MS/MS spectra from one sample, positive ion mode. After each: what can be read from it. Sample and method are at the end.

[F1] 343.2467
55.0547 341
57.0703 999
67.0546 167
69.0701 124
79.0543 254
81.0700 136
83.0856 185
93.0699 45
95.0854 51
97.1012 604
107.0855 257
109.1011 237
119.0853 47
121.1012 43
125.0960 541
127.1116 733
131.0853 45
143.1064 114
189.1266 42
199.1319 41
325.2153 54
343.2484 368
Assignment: Ion formula probably C19H35O5+. Retention time: 5.7 min.
Peak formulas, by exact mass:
  343.2484 C19H35O5+ precursor
  199.1319 C11H19O3+
  143.1064 C8H15O2+
  131.0853 C10H11+
  127.1116 C8H15O+
  125.0960 C8H13O+
  121.1012 C9H13+
  119.0853 C9H11+
  109.1011 C8H13+
  107.0855 C8H11+
  97.1012 C7H13+
  95.0854 C7H11+
  93.0699 C7H9+
  83.0856 C6H11+
  81.0700 C6H9+
  79.0543 C6H7+
  69.0701 C5H9+
  67.0546 C5H7+
  57.0703 C4H9+
  55.0547 C4H7+

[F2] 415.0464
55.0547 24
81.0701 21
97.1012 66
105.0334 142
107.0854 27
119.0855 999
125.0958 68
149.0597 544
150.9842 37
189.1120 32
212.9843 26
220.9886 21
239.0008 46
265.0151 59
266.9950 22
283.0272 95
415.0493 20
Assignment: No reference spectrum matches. Formula: undetermined. Small ions: 125.0958 C8H13O+, 119.0855 C9H11+, 97.1012 C7H13+. Retention time: 5.9 min.

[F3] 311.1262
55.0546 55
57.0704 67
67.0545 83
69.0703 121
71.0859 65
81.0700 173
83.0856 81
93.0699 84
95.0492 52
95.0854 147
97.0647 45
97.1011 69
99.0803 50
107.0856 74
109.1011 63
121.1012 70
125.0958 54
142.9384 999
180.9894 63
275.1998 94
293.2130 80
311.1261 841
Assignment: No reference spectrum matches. Formula: undetermined. Small ions: 125.0958 C8H13O+, 121.1012 C9H13+, 109.1011 C8H13+, 107.0856 C8H11+, 97.1011 C7H13+, 95.0854 C7H11+, 95.0492 C6H7O+, 93.0699 C7H9+, 83.0856 C6H11+, 81.0700 C6H9+, 71.0859 C5H11+, 69.0703 C5H9+, 67.0545 C5H7+, 57.0704 C4H9+, 55.0546 C4H7+. Retention time: 5.6 min.

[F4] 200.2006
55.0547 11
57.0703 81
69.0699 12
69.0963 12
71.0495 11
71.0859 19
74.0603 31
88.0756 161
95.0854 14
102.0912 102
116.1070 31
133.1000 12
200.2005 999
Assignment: [M+H]+ of C12H25NO; probably Dodecanamide, CCCCCCCCCCCC(N)=O or a near isomer. (p = 0.76). Retention time: 6.1 min.
Peak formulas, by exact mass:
  200.2005 C12H26NO+ precursor
  116.1070 C6H14NO+ (loss of C6H12)
  102.0912 C5H12NO+ (loss of C7H14)
  95.0854 C7H11+
  88.0756 C4H10NO+
  74.0603 C3H8NO+
  71.0859 C5H11+
  71.0495 C4H7O+
  69.0699 C5H9+
  57.0703 C4H9+
  55.0547 C4H7+
Possible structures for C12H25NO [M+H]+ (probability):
  Dodecanamide, CCCCCCCCCCCC(N)=O, p=0.76
  something else, p=0.24

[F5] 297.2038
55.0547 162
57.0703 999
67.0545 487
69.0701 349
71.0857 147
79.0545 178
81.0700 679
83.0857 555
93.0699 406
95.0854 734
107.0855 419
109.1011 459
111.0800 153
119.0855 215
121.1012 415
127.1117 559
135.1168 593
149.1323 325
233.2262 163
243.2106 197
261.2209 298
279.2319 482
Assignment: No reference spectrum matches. Formula: undetermined. Small ions: 127.1117 C8H15O+, 111.0800 C7H11O+, 95.0854 C7H11+, 93.0699 C7H9+, 83.0857 C6H11+, 81.0700 C6H9+, 79.0545 C6H7+, 71.0857 C5H11+, 69.0701 C5H9+, 67.0545 C5H7+, 57.0703 C4H9+, 55.0547 C4H7+. Retention time: 5.8 min.

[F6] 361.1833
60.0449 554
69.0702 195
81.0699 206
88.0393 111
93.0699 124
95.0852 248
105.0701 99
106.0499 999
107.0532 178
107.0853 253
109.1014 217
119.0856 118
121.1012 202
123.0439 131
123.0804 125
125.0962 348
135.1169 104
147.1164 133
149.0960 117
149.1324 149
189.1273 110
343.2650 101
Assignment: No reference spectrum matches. Formula: undetermined. Small ions: 149.1324 C11H17+, 149.0960 C10H13O+, 147.1164 C11H15+, 135.1169 C10H15+, 125.0962 C8H13O+, 123.0804 C8H11O+, 123.0439 C7H7O2+, 121.1012 C9H13+, 119.0856 C9H11+, 109.1014 C8H13+, 107.0853 C8H11+, 106.0499 C3H8NO3+, 105.0701 C8H9+, 95.0852 C7H11+, 93.0699 C7H9+, 88.0393 C3H6NO2+, 81.0699 C6H9+, 69.0702 C5H9+, 60.0449 C2H6NO+. Retention time: 5.9 min.

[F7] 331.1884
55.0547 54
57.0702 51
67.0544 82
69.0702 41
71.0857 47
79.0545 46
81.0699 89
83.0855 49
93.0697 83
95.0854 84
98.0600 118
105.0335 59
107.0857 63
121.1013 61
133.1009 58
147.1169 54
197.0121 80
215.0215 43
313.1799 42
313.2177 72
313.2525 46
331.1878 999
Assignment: Ion formula probably C18H28NaO4+. A better scan would help confirm this. (p = 0.79). Retention time: 5.8 min.
Peak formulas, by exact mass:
  331.1878 C18H28NaO4+ precursor
  147.1169 C11H15+
  133.1009 C10H13+
  121.1013 C9H13+
  107.0857 C8H11+
  105.0335 C7H5O+
  95.0854 C7H11+
  93.0697 C7H9+
  83.0855 C6H11+
  81.0699 C6H9+
  79.0545 C6H7+
  71.0857 C5H11+
  69.0702 C5H9+
  67.0544 C5H7+
  57.0702 C4H9+
  55.0547 C4H7+

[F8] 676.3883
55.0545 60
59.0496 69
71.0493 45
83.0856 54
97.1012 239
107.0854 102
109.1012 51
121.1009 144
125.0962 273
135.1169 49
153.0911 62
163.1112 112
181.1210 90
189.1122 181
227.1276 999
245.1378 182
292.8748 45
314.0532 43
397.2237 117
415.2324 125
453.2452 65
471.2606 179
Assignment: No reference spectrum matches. Formula: undetermined. Small ions: 153.0911 C9H13O2+, 125.0962 C8H13O+, 121.1009 C9H13+, 109.1012 C8H13+, 107.0854 C8H11+, 97.1012 C7H13+, 83.0856 C6H11+, 59.0496 C3H7O+, 55.0545 C4H7+. Retention time: 5.6 min.

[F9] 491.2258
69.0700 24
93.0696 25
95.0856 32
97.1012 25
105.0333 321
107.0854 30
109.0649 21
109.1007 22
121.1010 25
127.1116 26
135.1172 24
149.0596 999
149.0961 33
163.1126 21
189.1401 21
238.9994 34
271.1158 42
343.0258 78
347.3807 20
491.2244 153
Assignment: Ion C24H36NaO9+, likely [M+Na]+ of C24H36O9; structure open. Likely class: Benzene and substituted derivatives. (p = 0.90). Retention time: 5.8 min.
Peak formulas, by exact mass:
  491.2244 C24H36NaO9+ precursor
  271.1158 C11H20NaO6+
  149.0596 C9H9O2+
  105.0333 C7H5O+

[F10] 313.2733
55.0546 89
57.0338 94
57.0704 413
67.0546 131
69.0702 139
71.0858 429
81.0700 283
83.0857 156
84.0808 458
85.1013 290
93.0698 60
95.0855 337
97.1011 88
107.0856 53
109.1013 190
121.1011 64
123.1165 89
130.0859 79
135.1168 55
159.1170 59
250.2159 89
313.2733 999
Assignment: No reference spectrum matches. Formula: undetermined. Small ions: 123.1165 C9H15+, 109.1013 C8H13+, 107.0856 C8H11+, 97.1011 C7H13+, 95.0855 C7H11+, 93.0698 C7H9+, 85.1013 C6H13+, 84.0808 C5H10N+, 83.0857 C6H11+, 81.0700 C6H9+, 71.0858 C5H11+, 69.0702 C5H9+, 67.0546 C5H7+, 57.0704 C4H9+, 57.0338 C3H5O+, 55.0546 C4H7+. Possible markers: 84.0808 (lysine or pipecolate immonium). Retention time: 6.0 min.

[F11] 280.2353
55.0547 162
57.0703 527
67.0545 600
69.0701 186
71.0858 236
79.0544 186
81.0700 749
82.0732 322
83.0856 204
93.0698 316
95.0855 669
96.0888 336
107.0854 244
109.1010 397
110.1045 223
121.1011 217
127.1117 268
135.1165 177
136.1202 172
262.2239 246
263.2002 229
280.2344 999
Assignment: Composition C18H31O2+; not identified further. Likely class: Fatty Acyls. The selected precursor is its M+1 isotope peak. (p = 0.98). Retention time: 5.7 min.

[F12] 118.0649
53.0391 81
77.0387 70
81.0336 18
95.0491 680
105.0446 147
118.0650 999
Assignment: Ion formula probably C8H8N+. Retention time: 5.8 min.

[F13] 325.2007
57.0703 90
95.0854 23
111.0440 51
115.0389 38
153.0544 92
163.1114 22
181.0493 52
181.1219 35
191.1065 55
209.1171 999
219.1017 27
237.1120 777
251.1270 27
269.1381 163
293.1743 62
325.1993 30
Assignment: Ion C18H29O5+, likely [M+H]+ of C18H28O5; structure open. (p = 0.84). Retention time: 6.0 min.
Peak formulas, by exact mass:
  325.1993 C18H29O5+ precursor
  293.1743 C17H25O4+ (loss of CH4O)
  269.1381 C14H21O5+ (loss of C4H8)
  237.1120 C13H17O4+ (loss of C5H12O)
  209.1171 C12H17O3+
  191.1065 C12H15O2+
  181.0493 C9H9O4+
  153.0544 C8H9O3+
  111.0440 C6H7O2+
  57.0703 C4H9+

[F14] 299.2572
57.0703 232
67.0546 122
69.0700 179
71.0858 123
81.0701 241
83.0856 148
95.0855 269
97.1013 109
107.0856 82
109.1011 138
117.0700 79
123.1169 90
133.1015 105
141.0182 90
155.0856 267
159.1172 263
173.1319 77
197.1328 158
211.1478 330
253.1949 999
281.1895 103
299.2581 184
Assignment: Ion formula probably C18H35O3+. (p = 0.89). Retention time: 5.9 min.
Peak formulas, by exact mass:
  299.2581 C18H35O3+ precursor
  159.1172 C12H15+
  133.1015 C10H13+
  123.1169 C9H15+
  117.0700 C9H9+
  109.1011 C8H13+
  107.0856 C8H11+
  97.1013 C7H13+
  95.0855 C7H11+
  83.0856 C6H11+
  81.0701 C6H9+
  71.0858 C5H11+
  69.0700 C5H9+
  67.0546 C5H7+
  57.0703 C4H9+
Possible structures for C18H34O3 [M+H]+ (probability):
  FA 18:1+1O, CCCCCCCCC1OC1CCCCCCCC(=O)O, p=0.07
  something else, p=0.93

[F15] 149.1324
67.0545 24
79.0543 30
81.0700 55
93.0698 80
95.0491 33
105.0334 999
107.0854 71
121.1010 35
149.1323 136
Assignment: Composition C11H17+; not identified further. A better scan would help confirm this. Retention time: 5.7 min.

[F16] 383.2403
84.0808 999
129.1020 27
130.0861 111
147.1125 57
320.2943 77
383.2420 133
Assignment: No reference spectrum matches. Formula candidates: C17H31N6O4+ (92% of fragment height). Small ions: 147.1125 C6H15N2O2+, 130.0861 C6H12NO2+, 84.0808 C5H10N+. Possible markers: 84.0808 (lysine or pipecolate immonium). Retention time: 5.7 min.

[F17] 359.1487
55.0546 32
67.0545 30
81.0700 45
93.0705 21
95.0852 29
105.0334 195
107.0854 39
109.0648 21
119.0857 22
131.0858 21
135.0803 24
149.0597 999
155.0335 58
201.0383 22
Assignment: [M+H]+ of C20H22O6; best candidate, uncertain: Triethylene glycol dibenzoate, O=C(OCCOCCOCCOC(=O)c1ccccc1)c1ccccc1. Likely class: Benzene and substituted derivatives. (p = 0.59). Retention time: 5.9 min.
Peak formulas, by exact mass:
  155.0335 C7H7O4+
  149.0597 C9H9O2+
  105.0334 C7H5O+
  81.0700 C6H9+
Possible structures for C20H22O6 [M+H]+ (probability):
  Triethylene glycol dibenzoate, O=C(OCCOCCOCCOC(=O)c1ccccc1)c1ccccc1, p=0.59
  something else, p=0.41

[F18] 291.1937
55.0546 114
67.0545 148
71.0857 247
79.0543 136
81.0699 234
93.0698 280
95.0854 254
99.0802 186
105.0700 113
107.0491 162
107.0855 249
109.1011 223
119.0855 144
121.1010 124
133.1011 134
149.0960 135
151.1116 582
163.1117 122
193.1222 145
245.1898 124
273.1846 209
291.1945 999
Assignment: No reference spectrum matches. Formula: undetermined. Small ions: 163.1117 C11H15O+, 151.1116 C10H15O+, 149.0960 C10H13O+, 133.1011 C10H13+, 121.1010 C9H13+, 119.0855 C9H11+, 109.1011 C8H13+, 107.0855 C8H11+, 107.0491 C7H7O+, 105.0700 C8H9+, 99.0802 C6H11O+, 95.0854 C7H11+, 93.0698 C7H9+, 81.0699 C6H9+, 79.0543 C6H7+, 71.0857 C5H11+, 67.0545 C5H7+, 55.0546 C4H7+. Retention time: 5.9 min.

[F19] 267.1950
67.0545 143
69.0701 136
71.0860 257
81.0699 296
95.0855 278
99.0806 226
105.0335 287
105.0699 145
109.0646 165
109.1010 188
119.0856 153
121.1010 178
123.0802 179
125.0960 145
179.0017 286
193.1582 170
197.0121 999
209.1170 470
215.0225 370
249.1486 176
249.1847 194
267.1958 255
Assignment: Ion formula probably C16H27O3+. (p = 0.78). Retention time: 5.9 min.
Peak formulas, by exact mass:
  267.1958 C16H27O3+ precursor
  249.1847 C16H25O2+ (loss of H2O)
  209.1170 C12H17O3+ (loss of C4H10)
  193.1582 C13H21O+ (loss of C3H6O2)
  125.0960 C8H13O+
  123.0802 C8H11O+
  121.1010 C9H13+
  119.0856 C9H11+
  109.1010 C8H13+
  109.0646 C7H9O+
  105.0699 C8H9+
  105.0335 C7H5O+
  99.0806 C6H11O+
  95.0855 C7H11+
  81.0699 C6H9+
  71.0860 C5H11+
  69.0701 C5H9+
  67.0545 C5H7+

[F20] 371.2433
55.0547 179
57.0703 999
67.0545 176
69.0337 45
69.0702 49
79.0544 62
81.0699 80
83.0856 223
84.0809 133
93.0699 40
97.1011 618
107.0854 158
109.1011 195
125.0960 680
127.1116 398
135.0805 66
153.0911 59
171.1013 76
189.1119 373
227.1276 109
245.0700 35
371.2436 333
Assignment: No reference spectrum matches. Formula: undetermined. Small ions: 171.1013 C9H15O3+, 153.0911 C9H13O2+, 135.0805 C9H11O+, 127.1116 C8H15O+, 125.0960 C8H13O+, 109.1011 C8H13+, 107.0854 C8H11+, 97.1011 C7H13+, 84.0809 C5H10N+, 83.0856 C6H11+, 81.0699 C6H9+, 79.0544 C6H7+, 67.0545 C5H7+, 57.0703 C4H9+, 55.0547 C4H7+. Retention time: 5.9 min.

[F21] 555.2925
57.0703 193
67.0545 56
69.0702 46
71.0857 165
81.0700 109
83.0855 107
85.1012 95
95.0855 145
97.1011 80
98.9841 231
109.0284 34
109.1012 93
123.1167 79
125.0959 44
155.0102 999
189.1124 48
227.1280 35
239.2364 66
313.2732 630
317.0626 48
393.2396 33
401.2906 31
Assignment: Likely the lipid LPI 16:0 (C25H49O12P, [M+H-H2O]+). (p = 0.82). Retention time: 6.0 min.
Peak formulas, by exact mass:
  317.0626 C9H18O10P+
  313.2732 C19H37O3+
  239.2364 C16H31O+
  189.1124 C9H17O4+
  155.0102 C3H8O5P+
  125.0959 C8H13O+
  123.1167 C9H15+
  109.1012 C8H13+
  98.9841 H4O4P+
  97.1011 C7H13+
  95.0855 C7H11+
  85.1012 C6H13+
  83.0855 C6H11+
  81.0700 C6H9+
  71.0857 C5H11+
  69.0702 C5H9+
  67.0545 C5H7+
  57.0703 C4H9+

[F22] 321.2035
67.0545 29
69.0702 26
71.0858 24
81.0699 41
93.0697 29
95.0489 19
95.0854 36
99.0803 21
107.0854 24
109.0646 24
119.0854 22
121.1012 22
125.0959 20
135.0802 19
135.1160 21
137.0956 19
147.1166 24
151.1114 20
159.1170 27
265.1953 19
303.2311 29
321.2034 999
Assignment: Ion formula probably C17H30NaO4+. Another ion of the same compound would help confirm this. (p = 0.78). Retention time: 5.7 min.
Peak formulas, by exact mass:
  321.2034 C17H30NaO4+ precursor
  159.1170 C12H15+
  151.1114 C10H15O+
  147.1166 C11H15+
  137.0956 C9H13O+
  135.1160 C10H15+
  135.0802 C9H11O+
  125.0959 C8H13O+
  121.1012 C9H13+
  119.0854 C9H11+
  109.0646 C7H9O+
  107.0854 C8H11+
  99.0803 C6H11O+
  95.0854 C7H11+
  95.0489 C6H7O+
  93.0697 C7H9+
  81.0699 C6H9+
  71.0858 C5H11+
  69.0702 C5H9+
  67.0545 C5H7+

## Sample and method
Source given for the study: environmental samples
Instrument: Q Exactive
Study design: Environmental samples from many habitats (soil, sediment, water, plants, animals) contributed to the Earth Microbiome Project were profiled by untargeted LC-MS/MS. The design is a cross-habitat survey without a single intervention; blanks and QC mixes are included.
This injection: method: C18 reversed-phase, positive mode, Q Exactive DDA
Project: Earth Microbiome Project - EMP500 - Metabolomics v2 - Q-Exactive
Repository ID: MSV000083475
